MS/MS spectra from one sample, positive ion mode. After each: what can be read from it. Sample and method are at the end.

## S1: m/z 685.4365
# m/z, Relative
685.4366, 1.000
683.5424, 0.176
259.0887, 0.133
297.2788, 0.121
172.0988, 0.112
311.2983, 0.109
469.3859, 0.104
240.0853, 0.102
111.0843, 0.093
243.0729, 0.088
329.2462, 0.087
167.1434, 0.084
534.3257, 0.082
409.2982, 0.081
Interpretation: Tentative composition C42H63NaO4P+. This ion alone may not settle the call. RT 2.9 min.

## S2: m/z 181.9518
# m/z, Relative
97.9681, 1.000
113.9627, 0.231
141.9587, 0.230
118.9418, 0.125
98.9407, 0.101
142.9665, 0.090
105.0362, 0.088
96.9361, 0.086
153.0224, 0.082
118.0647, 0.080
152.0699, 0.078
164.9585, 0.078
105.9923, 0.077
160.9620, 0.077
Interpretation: Likely inorganic or metal-containing ion. This scan alone may not settle the call. (p = 0.78). RT 4.0 min.

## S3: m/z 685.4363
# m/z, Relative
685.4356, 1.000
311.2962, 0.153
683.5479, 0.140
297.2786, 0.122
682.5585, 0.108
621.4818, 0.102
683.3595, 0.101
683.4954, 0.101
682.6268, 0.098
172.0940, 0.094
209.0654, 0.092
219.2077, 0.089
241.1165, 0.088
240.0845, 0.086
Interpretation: Tentative composition C42H63NaO4P+. This ion alone may not settle the call. RT 2.9 min.

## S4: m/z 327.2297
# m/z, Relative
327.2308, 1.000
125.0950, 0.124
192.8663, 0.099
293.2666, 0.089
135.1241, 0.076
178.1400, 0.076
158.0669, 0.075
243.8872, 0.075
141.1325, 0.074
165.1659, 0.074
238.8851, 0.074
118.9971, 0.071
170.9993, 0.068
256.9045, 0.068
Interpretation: Tentative composition C20H32NaO2+. This ion alone may not settle the call. RT 6.7 min.

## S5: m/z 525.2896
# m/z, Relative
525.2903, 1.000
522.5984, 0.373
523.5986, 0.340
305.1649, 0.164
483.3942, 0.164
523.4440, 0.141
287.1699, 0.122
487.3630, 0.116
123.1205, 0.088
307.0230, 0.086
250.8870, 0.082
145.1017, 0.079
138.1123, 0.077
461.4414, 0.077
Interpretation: Unknown. RT 3.2 min.

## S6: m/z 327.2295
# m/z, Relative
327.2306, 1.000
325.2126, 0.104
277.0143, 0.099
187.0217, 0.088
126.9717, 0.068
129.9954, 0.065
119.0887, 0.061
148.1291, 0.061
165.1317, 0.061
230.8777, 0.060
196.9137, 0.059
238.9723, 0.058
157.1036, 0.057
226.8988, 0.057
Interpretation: Tentative composition C20H32NaO2+. This ion alone may not settle the call. RT 6.8 min.

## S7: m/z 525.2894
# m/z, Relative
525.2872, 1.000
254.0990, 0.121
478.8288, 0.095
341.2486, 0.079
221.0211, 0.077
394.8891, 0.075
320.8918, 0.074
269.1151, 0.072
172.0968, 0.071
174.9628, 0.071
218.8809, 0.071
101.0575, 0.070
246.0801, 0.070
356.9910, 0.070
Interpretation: Tentative composition C22H46NaO12+. This ion alone may not settle the call. RT 1.5 min.

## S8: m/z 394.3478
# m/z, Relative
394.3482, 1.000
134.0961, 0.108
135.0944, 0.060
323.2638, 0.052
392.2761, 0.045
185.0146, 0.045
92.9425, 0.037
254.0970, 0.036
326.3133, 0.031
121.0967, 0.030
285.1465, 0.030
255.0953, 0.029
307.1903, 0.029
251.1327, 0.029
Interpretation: Tentative composition C28H44N+. This scan alone may not settle the call. RT 2.9 min.

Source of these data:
Instrument: maXis
Run type: blank
Project: Cave Bacteria Metabolic Profiling
